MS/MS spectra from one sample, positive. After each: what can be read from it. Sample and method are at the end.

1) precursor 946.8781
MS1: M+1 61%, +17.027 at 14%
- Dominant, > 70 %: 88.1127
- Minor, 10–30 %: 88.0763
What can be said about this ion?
The ion is C60H116NO6+. This scan alone may not settle the call. (p = 0.90). RT = 21.3 min CE 27.5.

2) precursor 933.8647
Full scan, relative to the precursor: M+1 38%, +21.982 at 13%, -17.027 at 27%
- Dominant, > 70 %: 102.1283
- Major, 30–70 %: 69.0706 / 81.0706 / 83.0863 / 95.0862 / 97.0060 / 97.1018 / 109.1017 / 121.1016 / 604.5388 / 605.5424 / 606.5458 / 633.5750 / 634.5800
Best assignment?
Small ions: 121.1016 C9H13+, 109.1017 C8H13+, 102.1283 C6H16N+, 97.1018 C7H13+, 95.0862 C7H11+, 83.0863 C6H11+, 81.0706 C6H9+, 69.0706 C5H9+. RT = 22.2 min CE 27.5.

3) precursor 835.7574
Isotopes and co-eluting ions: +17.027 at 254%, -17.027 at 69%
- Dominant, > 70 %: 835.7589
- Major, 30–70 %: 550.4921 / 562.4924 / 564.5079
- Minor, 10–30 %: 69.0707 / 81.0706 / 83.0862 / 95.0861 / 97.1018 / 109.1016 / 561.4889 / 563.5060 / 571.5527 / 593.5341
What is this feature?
The ion is C52H100NO6+. Likely class: Glycerolipids. What was isolated is the M+1 isotope of that ion. (p = 0.91). RT = 20.7 min CE 27.5.

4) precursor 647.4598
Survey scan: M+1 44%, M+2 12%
- Dominant, > 70 %: 647.4600 [C42H64O3P+ precursor]
- Minor, 10–30 %: 441.2925
- Trace, ≤ 10 %: 57.0707 [C4H9+] / 71.9400 / 97.0067 / 102.1282 / 147.1171 [C11H15+] / 189.1645 [C14H21+] / 291.1159 [C16H20O3P+] / 295.1831 / 347.1784 [C20H28O3P+] / 479.2367 / 519.1942 / 591.3966 [C38H56O3P+ (loss of C4H8)]
Identity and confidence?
[M+H]+ of C42H63O3P; a weak lead is Irgafos 168, CC(C)(C)c1ccc(OP(Oc2ccc(C(C)(C)C)cc2C(C)(C)C)Oc2ccc(C(C)(C)C)cc2C(C)(C)C)c(C(C)(C)C)c1 or something close to it. (p = 0.53). RT = 25.0 min CE 27.5.
Ranked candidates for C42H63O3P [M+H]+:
0.43 Irgafos 168, CC(C)(C)c1ccc(OP(Oc2ccc(C(C)(C)C)cc2C(C)(C)C)Oc2ccc(C(C)(C)C)cc2C(C)(C)C)c(C(C)(C)C)c1
0.04 tris(3,5-ditert-butylphenyl) phosphite, CC(C)(C)c1cc(OP(Oc2cc(C(C)(C)C)cc(C(C)(C)C)c2)Oc2cc(C(C)(C)C)cc(C(C)(C)C)c2)cc(C(C)(C)C)c1
0.53 none of these

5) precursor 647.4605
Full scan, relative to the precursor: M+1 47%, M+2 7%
- Dominant, > 70 %: 647.4598 [C42H64O3P+ precursor]
- Trace, ≤ 10 %: 57.0707 [C4H9+] / 71.9381 / 71.9399 / 97.0083 / 102.1283 / 103.1317 / 147.1173 [C11H15+] / 189.1643 [C14H21+] / 291.1153 [C16H20O3P+] / 295.1830 / 347.1774 [C20H28O3P+] / 441.2924 / 591.3972 [C38H56O3P+ (loss of C4H8)]
Which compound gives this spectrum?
Tentative composition C42H64O3P+. (p = 0.82). RT = 24.0 min CE 27.5.

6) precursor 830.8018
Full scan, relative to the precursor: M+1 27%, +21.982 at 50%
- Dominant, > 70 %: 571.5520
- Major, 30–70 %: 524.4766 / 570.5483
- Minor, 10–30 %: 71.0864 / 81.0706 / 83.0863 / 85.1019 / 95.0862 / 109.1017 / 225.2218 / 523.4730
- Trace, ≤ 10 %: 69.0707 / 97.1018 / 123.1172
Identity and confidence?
Small ions: 123.1172 C9H15+, 109.1017 C8H13+, 97.1018 C7H13+, 95.0862 C7H11+, 85.1019 C6H13+, 83.0863 C6H11+, 81.0706 C6H9+, 71.0864 C5H11+, 69.0707 C5H9+. RT = 21.0 min CE 27.5.

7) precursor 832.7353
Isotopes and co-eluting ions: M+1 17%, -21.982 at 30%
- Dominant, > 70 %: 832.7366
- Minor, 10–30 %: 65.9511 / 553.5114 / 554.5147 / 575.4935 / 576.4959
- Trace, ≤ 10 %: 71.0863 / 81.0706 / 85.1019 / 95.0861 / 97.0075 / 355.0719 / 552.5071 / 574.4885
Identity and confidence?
Small ions: 95.0861 C7H11+, 85.1019 C6H13+, 81.0706 C6H9+, 71.0863 C5H11+. RT = 21.9 min CE 27.5.

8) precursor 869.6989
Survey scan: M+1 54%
- Dominant, > 70 %: 591.5358 [C38H71O4+] / 613.5182
- Major, 30–70 %: 95.0863 [C7H11+] / 565.5198 [C36H69O4+] / 577.5203 [C37H69O4+] / 587.5045 [C38H67O4+] / 599.5031
- Minor, 10–30 %: 71.0864 [C5H11+] / 81.0707 [C6H9+] / 83.0863 [C6H11+] / 85.1019 [C6H13+] / 109.1018 [C8H13+] / 551.5060 [C35H67O4+] / 573.4874
Which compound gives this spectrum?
The ion is C53H98KO6+. This ion alone may not settle the call. (p = 0.96). RT = 22.0 min CE 27.5.

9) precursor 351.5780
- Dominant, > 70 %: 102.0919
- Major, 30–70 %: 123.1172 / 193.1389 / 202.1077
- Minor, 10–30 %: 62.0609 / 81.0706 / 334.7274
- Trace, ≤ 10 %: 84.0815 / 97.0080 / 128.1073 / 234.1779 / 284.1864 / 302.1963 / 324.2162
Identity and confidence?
Small ions: 128.1073 C7H14NO+, 123.1172 C9H15+, 102.0919 C5H12NO+, 84.0815 C5H10N+, 81.0706 C6H9+, 62.0609 C2H8NO+. The spectrum may be mixed. RT = 25.1 min CE 27.5.

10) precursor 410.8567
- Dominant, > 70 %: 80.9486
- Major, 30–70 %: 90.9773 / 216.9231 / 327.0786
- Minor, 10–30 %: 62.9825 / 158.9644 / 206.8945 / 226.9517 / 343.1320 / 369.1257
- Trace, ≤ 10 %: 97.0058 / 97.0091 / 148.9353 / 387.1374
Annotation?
Likely salt cluster ion: C4H4O8Cl2Na7+. (p = 0.89). RT = 26.2 min CE 27.5.

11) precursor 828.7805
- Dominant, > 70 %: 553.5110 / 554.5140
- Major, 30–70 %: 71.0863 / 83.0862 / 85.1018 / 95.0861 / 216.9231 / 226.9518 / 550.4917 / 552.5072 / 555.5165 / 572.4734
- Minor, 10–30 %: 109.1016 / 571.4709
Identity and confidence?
Small ions: 109.1016 C8H13+, 95.0861 C7H11+, 85.1018 C6H13+, 83.0862 C6H11+, 71.0863 C5H11+. The spectrum may be mixed. RT = 21.9 min CE 27.5.

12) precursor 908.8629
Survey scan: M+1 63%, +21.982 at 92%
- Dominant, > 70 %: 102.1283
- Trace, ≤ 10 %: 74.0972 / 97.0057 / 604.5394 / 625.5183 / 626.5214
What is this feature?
Tentative composition C57H114NO6+. (p = 0.66). RT = 21.9 min CE 27.5.

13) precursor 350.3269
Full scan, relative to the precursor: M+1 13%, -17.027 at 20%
- Dominant, > 70 %: 151.0968 [C6H15O4+]
- Major, 30–70 %: 89.0603
- Minor, 10–30 %: 57.0707 [C4H9+] / 71.0863 [C5H11+] / 74.0971 / 85.1018 [C6H13+] / 97.0081 / 133.0863 / 149.1173 [C7H17O3+]
- Trace, ≤ 10 %: 69.0706 [C5H9+] / 80.9486 / 107.0707 [C4H11O3+] / 128.9538 / 171.1382 [C10H19O2+]
Best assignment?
Likely formula C19H40O4 ([M+NH4]+, ion C19H44NO4+). (p = 0.89). RT = 24.7 min CE 27.5.
Ranked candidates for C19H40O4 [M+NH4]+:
0.49 2-[2-(2-tridecoxyethoxy)ethoxy]ethanol, CCCCCCCCCCCCCOCCOCCOCCO
0.05 2-[2-(2-tridecan-2-yloxyethoxy)ethoxy]ethanol, CCCCCCCCCCCC(C)OCCOCCOCCO
0.46 none of these

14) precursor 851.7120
- Dominant, > 70 %: 851.7109 [C53H96NaO6+ precursor]
- Major, 30–70 %: 81.0706 [C6H9+] / 83.0863 [C6H11+] / 95.0862 [C7H11+] / 551.4955 / 552.4991 / 577.5117 / 578.5170 / 579.5267 / 580.5302
- Minor, 10–30 %: 97.1018 [C7H13+] / 109.1017 [C8H13+] / 550.4922 / 576.5080
Best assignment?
Tentative composition C53H96NaO6+. (p = 0.87) The spectrum may be mixed. RT = 21.0 min CE 27.5.

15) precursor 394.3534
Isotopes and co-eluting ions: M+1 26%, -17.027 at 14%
- Dominant, > 70 %: 89.0604 / 133.0862 / 195.1231 [C8H19O5+]
- Minor, 10–30 %: 57.0707 [C4H9+] / 66.0739 / 80.9485 / 107.0707 [C4H11O3+] / 149.1175 [C7H17O3+] / 151.0968 [C6H15O4+] / 177.1125 / 394.3477
- Trace, ≤ 10 %: 69.0706 [C5H9+] / 97.0058 / 97.0090
What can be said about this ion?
Likely formula C21H44O5 ([M+NH4]+, ion C21H48NO5+). (p = 0.88). RT = 26.9 min CE 27.5.
Ranked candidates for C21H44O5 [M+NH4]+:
0.23 2-[2-[2-(2-tridecoxyethoxy)ethoxy]ethoxy]ethanol, CCCCCCCCCCCCCOCCOCCOCCOCCO
0.04 CCCCCCCCCCCC(C)OCCOCCOCCOCCO (in silico)
0.73 none of these

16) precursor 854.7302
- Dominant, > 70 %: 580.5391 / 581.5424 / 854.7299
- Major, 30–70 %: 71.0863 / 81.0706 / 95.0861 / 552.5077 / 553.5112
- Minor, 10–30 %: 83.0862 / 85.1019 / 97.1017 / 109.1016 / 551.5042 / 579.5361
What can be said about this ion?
The ion is C53H98NaO6+. What was isolated is the M+1 isotope of that ion. The spectrum may be mixed. RT = 22.8 min CE 27.5.

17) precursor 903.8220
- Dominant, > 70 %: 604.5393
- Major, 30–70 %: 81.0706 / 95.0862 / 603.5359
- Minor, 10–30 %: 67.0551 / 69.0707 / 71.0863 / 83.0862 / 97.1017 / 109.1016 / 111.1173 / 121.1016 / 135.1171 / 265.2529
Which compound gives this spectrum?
The ion is C57H108NO6+. Likely class: Glycerolipids. What was isolated is the M+1 isotope of that ion. (p = 0.97). RT = 22.2 min CE 27.5.

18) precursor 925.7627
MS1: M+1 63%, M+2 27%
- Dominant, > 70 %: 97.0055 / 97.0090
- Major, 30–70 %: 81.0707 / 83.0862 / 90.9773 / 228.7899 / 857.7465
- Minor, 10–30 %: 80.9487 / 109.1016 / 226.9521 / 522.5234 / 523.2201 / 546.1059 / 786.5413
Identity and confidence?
The ion is C57H106KO6+. This ion alone may not settle the call. Much of the strong signal is not assigned to this ion. RT = 22.2 min CE 27.5.

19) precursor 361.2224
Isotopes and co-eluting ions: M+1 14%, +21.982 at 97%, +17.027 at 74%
- Dominant, > 70 %: 129.0186 [C5H5O4+]
- Major, 30–70 %: 185.0813 [C9H13O4+]
- Minor, 10–30 %: 65.9749
- Trace, ≤ 10 %: 57.0706 / 97.0078 / 139.0031 / 157.0134 [C6H5O5+] / 189.0759 / 245.1385 [C12H21O5+ (*C(O)(CC(=O)OCCCC)C(=O)OCCCC)]
Identity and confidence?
[M+H]+ of C18H32O7, probably Tributyl citrate, CCCCOC(=O)CC(O)(CC(=O)OCCCC)C(=O)OCCCC. Likely class: Carboxylic acids and derivatives. (p = 0.82). RT = 27.0 min CE 27.5.
Ranked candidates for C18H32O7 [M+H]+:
0.82 Tributyl citrate, CCCCOC(=O)CC(O)(CC(=O)OCCCC)C(=O)OCCCC
0.05 tris(2-methylpropyl) 2-hydroxypropane-1,2,3-tricarboxylate, CC(C)COC(=O)CC(O)(CC(=O)OCC(C)C)C(=O)OCC(C)C
0.13 none of these

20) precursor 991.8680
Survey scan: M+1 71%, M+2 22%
- Dominant, > 70 %: 991.8674 [C63H116NaO6+ precursor]
- Minor, 10–30 %: 709.6116 [C45H82NaO4+]
- Trace, ≤ 10 %: 81.0706 [C6H9+] / 83.0862 [C6H11+] / 95.0862 [C7H11+] / 97.1018 [C7H13+] / 109.1018 [C8H13+] / 226.9521 / 575.5050 / 597.4857 [C37H66NaO4+] / 625.5176 [C39H70NaO4+] / 687.6298 / 715.6617 / 737.6438 [C47H86NaO4+]
Best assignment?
Tentative composition C63H116NaO6+. RT = 23.8 min CE 27.5.

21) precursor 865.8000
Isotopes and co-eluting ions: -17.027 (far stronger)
- Dominant, > 70 %: 71.0864 [C5H11+] / 81.0707 [C6H9+] / 95.0862 [C7H11+] / 550.4926 / 592.5363
- Major, 30–70 %: 69.0707 [C5H9+] / 83.0863 [C6H11+] / 85.1020 [C6H13+] / 97.1018 [C7H13+] / 109.1018 [C8H13+] / 549.4895 [C35H65O4+] / 565.5115 / 591.5314 [C33H71N2O6+] / 594.5544
Identity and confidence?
The ion is C53H105N2O6+. This ion alone may not settle the call. (p = 0.95). RT = 20.9 min CE 27.5.

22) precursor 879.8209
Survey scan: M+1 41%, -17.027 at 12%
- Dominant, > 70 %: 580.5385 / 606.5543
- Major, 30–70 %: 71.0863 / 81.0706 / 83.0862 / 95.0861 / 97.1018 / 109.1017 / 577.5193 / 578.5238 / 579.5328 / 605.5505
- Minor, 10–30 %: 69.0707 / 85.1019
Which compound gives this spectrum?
The ion is C55H108NO6+. What was isolated is the M+1 isotope of that ion. (p = 0.97). RT = 23.0 min CE 27.5.

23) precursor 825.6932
- Dominant, > 70 %: 552.5079
- Major, 30–70 %: 551.5044
- Minor, 10–30 %: 71.0863 [C5H11+] / 81.0706 [C6H9+] / 83.0862 [C6H11+] / 85.1018 [C6H13+] / 95.0861 [C7H11+] / 109.1016 [C8H13+] / 239.2372 [C16H31O+]
- Trace, ≤ 10 %: 67.0550 [C5H7+] / 69.0707 [C5H9+] / 97.1017 [C7H13+] / 123.1172 [C9H15+] / 137.1327 [C10H17+]
Identity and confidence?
The ion is C51H94NaO6+. This ion alone may not settle the call. (p = 0.93) The spectrum may be mixed. RT = 22.0 min CE 27.5.

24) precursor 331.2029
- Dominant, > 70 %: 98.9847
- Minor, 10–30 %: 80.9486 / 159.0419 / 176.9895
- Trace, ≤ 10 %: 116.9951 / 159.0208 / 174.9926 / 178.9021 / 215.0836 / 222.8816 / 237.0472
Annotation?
Ranked ion formulas (unconfirmed): C17H32O4P+ 0.11. The spectrum may be mixed. RT = 29.7 min CE 27.5.

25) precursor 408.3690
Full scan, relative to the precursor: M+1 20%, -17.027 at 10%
- Dominant, > 70 %: 89.0604 / 195.1231 [C8H19O5+]
- Major, 30–70 %: 90.9772 / 133.0862 / 178.9024 / 232.9104
- Minor, 10–30 %: 57.0708 [C4H9+] / 80.9486 / 97.0082 / 107.0707 [C4H11O3+] / 149.1177 [C7H17O3+] / 158.9644 / 177.1123 / 204.9546
Best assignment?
Tentative composition C22H50NO5+. (p = 0.60). RT = 28.7 min CE 27.5.
Ranked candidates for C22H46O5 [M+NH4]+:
0.43 2-[2-[2-(2-tetradecoxyethoxy)ethoxy]ethoxy]ethanol, CCCCCCCCCCCCCCOCCOCCOCCOCCO
0.57 none of these

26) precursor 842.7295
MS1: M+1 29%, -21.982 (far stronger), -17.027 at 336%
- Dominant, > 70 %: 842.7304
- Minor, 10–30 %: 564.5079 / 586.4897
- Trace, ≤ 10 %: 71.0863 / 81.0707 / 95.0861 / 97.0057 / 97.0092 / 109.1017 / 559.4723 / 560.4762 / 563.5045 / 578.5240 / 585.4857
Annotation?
The ion is C52H98NaO6+. What was isolated is the M+1 isotope of that ion. (p = 0.90). RT = 21.0 min CE 27.5.

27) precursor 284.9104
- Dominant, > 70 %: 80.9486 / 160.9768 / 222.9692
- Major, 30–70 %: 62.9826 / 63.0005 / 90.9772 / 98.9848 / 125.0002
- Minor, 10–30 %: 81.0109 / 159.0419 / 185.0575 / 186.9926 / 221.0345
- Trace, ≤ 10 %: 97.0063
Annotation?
Likely inorganic or metal-containing ion. This scan alone may not settle the call. (p = 0.78) The spectrum may be mixed. RT = 25.6 min CE 27.5.

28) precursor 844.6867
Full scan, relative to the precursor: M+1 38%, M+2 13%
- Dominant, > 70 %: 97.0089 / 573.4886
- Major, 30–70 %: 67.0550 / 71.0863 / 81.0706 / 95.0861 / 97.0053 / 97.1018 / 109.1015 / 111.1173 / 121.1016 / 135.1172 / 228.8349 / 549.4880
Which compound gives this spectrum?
Small ions: 135.1172 C10H15+, 121.1016 C9H13+, 111.1173 C8H15+, 109.1015 C8H13+, 97.1018 C7H13+, 95.0861 C7H11+, 81.0706 C6H9+, 71.0863 C5H11+, 67.0550 C5H7+. RT = 21.0 min CE 27.5.

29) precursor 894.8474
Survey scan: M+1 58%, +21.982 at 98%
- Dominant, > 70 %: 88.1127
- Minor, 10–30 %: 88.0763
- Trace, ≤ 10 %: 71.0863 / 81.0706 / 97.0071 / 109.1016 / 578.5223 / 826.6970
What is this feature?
Tentative composition C56H112NO6+. (p = 0.86). RT = 21.9 min CE 27.5.

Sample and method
Species: Homo sapiens
MS platform: Thermo Q Exactive Orbitrap
Study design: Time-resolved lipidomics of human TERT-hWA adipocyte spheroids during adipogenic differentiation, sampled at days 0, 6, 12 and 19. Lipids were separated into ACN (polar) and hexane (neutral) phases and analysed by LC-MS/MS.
Time: day 12
Extract: hexane phase
Method: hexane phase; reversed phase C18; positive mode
Material: Adipocyte spheroids
Strain: TERT-hWA
Treatment: adipogenic differentiation cocktail
Study: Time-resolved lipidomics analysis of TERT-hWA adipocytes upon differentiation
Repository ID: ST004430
